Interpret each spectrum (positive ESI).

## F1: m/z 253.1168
58.895 20 | 70.065 35 = C4H8N+ | 72.081 319 = C4H10N+ | 84.081 50 = C5H10N+ | 90.032 22 = C4H5NNa+ | 110.071 27 | 120.081 20 | 123.044 133 = C7H7O2+ | 124.076 21 | 137.046 24 | 138.018 24 = C6H4NO3+ | 153.101 28 = C6H14N2NaO+ | 161.071 24 = C9H9N2O+ | 162.056 23 = C9H8NO2+ | 165.055 219 = C9H9O3+ | 165.100 357 = C7H14N2NaO+ | 166.084 54 = C7H13NNaO2+ | 193.098 27 = C10H13N2O2+ | 207.076 24 | 208.060 39 | 208.095 23 = C9H15NNaO3+ | 211.106 26 = C8H16N2NaO3+ | 235.108 47 | 236.092 26 | 236.128 537 | 253.117 1000 = C10H18N2NaO4+ (precursor)
Ion formula probably C10H18N2NaO4+. Retention time: 29 s.
Structure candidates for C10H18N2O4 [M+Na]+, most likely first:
  N,N'-Diacetyl-lysine, CC(=O)NCCCCC(NC(C)=O)C(=O)O, p=0.44
  none of these, p=0.56

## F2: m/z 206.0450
80.049 92 | 84.081 88 | 100.092 58 | 108.044 1000 = C6H6NO+ | 160.077 82 | 160.098 81 | 162.054 78 = C9H8NO2+ | 178.050 398 = C9H8NO3+ | 206.045 399 = C10H8NO4+ (precursor)
The ion is C10H8NO4+. This scan alone may not settle the call. Retention time: 27 s.

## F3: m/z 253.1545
70.065 52 = C4H8N+ | 72.081 644 = C4H10N+ | 84.081 183 = C5H10N+ | 87.044 37 | 89.107 39 | 108.968 38 | 118.065 61 = C8H8N+ | 123.044 404 = C7H7O2+ | 124.075 39 | 131.134 35 | 136.076 43 = C8H10NO+ | 144.044 58 | 161.094 38 | 165.055 382 = C9H9O3+ | 165.100 216 | 168.065 86 = C8H10NO3+ | 193.097 44 = C10H13N2O2+ | 207.078 44 | 208.060 61 | 223.065 37 | 235.108 65 | 236.128 1000 = C13H18NO3+ | 253.154 877 = C13H21N2O3+ (precursor)
[M+H]+ of C13H20N2O3; best candidate, uncertain: N-(4-aminobutyl)-3-(3,4-dihydroxyphenyl)propanimidic acid, NCCCCNC(=O)CCc1ccc(O)c(O)c1. Likely class: Phenols. Retention time: 28 s.
Structure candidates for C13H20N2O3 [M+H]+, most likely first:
  N-(4-aminobutyl)-3-(3,4-dihydroxyphenyl)propanimidic acid, NCCCCNC(=O)CCc1ccc(O)c(O)c1, p=0.66
  none of these, p=0.34

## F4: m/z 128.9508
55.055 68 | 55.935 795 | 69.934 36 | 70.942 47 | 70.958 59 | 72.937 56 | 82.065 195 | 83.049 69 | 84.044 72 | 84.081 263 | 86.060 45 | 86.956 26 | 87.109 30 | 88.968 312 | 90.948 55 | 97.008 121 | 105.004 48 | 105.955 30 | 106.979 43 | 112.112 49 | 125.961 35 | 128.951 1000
Reads as inorganic or metal-containing ion. Retention time: 33 s.

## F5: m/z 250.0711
71.033 49 | 81.914 48 | 112.920 63 | 180.065 131 = C9H10NO3+ | 204.066 112 = C11H10NO3+ | 208.061 970 = C10H10NO4+ | 219.920 73 | 232.061 230 = C12H10NO4+ | 250.071 1000 = C12H12NO5+ (precursor)
Likely formula C12H11NO5 ([M+H]+, ion C12H12NO5+). Retention time: 33 s.

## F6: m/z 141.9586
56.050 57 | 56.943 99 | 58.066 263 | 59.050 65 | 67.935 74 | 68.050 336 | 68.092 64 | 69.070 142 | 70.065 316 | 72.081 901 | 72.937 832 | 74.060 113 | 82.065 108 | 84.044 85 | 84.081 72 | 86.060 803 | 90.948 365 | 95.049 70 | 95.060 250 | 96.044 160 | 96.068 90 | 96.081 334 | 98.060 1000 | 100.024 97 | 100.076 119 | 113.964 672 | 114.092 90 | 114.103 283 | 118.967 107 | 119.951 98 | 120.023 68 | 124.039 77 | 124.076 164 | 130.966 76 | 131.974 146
Likely iron adduct ion: FeC3H4NO2+. This scan alone may not settle the call. Retention time: 26 s.

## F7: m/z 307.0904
84.081 245 = C5H10N+ | 164.082 99 | 178.086 62 = C10H12NO2+ | 203.080 68 = C9H12N2NaO2+ | 247.068 101 | 307.090 1000 = C12H16N2NaO6+ (precursor)
Ion formula probably C12H16N2NaO6+. This scan alone may not settle the call. Retention time: 31 s.

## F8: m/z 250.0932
70.065 280 = C4H8N+ | 84.081 1000 | 104.922 172 | 105.043 177 | 108.044 173 = C6H6NO+ | 122.097 210 = C8H12N+ | 136.062 261 = C5H6N5+ | 148.063 230 = C6H6N5+ | 162.056 185 | 187.085 222 = C9H9N5+• | 233.091 908 = C10H11N5O2+•
The ion is C10H12N5O3+. This ion alone may not settle the call. Retention time: 26 s.

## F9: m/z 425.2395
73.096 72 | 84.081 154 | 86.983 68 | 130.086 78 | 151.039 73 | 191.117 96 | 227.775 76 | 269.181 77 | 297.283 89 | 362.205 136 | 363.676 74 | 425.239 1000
The ion is C20H33N4O6+. This scan alone may not settle the call. Retention time: 30 s.

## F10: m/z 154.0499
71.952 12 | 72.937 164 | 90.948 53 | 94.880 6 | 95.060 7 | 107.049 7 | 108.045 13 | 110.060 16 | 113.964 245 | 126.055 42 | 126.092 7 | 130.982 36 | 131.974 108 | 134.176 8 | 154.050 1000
Reads as inorganic or metal-containing ion. Retention time: 32 s.

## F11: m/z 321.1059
92.112 38 | 261.084 681 = C11H14N2NaO4+ | 321.106 1000 = C13H18N2NaO6+ (precursor)
Ion formula probably C13H18N2NaO6+. This scan alone may not settle the call. Retention time: 34 s.

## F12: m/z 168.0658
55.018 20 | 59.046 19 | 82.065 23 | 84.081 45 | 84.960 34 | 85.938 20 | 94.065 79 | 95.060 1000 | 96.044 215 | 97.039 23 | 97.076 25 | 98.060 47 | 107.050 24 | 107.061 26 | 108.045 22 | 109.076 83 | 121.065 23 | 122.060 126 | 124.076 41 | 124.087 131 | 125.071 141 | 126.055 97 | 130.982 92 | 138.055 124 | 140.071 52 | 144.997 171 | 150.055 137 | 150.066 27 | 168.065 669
Ion formula probably C8H10NO3+. Retention time: 26 s.

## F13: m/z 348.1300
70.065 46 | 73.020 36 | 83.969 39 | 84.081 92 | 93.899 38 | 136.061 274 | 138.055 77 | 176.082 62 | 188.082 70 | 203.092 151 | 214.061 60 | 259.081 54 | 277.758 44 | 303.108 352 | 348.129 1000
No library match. No formula scored well. Losses from the precursor: CH3NO to 303.108. Low-mass fragments fit 138.055 C7H8NO2+, 84.081 C5H10N+, 70.065 C4H8N+. Retention time: 25 s.

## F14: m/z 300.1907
69.034 33 = C4H5O+ | 70.065 143 = C4H8N+ | 72.081 40 = C4H10N+ | 84.081 293 = C5H10N+ | 98.096 46 = C6H12N+ | 100.075 40 = C5H10NO+ | 110.072 68 = C5H8N3+ | 114.066 67 = C4H8N3O+ | 115.087 35 = C5H11N2O+ | 127.122 32 = C7H15N2+ | 130.086 52 = C6H12NO2+ | 157.098 55 = C7H13N2O2+ | 198.111 36 | 200.093 44 | 237.160 79 = C13H21N2O2+ | 254.186 57 = C13H24N3O2+ | 255.170 320 = C13H23N2O3+ | 256.175 40 | 273.051 36 | 282.129 46 | 300.192 1000 = C14H26N3O4+ (precursor)
Ion formula probably C14H26N3O4+. This scan alone may not settle the call. Retention time: 28 s.

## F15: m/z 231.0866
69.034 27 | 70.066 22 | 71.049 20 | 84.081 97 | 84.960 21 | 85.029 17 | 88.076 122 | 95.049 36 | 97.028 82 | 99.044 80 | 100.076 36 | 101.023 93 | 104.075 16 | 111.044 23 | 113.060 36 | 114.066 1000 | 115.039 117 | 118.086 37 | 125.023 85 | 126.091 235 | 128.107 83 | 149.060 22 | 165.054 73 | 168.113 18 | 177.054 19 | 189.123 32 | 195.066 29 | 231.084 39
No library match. No formula scored well. Low-mass fragments fit 126.091 C7H12NO+, 125.023 C6H5O3+, 115.039 C5H7O3+, 114.066 C4H8N3O+, 101.023 C4H5O3+, 99.044 C5H7O2+, 97.028 C5H5O2+, 88.076 C4H10NO+, 84.081 C5H10N+. Retention time: 30 s.

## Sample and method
Species: Mus musculus
MS platform: Q Exactive
Preparation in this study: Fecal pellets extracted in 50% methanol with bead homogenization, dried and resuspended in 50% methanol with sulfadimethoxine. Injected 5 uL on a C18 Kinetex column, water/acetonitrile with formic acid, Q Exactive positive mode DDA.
Latitude and longitude as deposited: 40.10 N, 107.25 W
Material: feces
Method: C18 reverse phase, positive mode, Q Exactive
Social defeat: SHC
Treatment: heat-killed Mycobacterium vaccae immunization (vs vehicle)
Strain: C57BL/6N
Time: day 62
Setting: chronic disruption of rhythms
Data set: ONR Primary - Stool
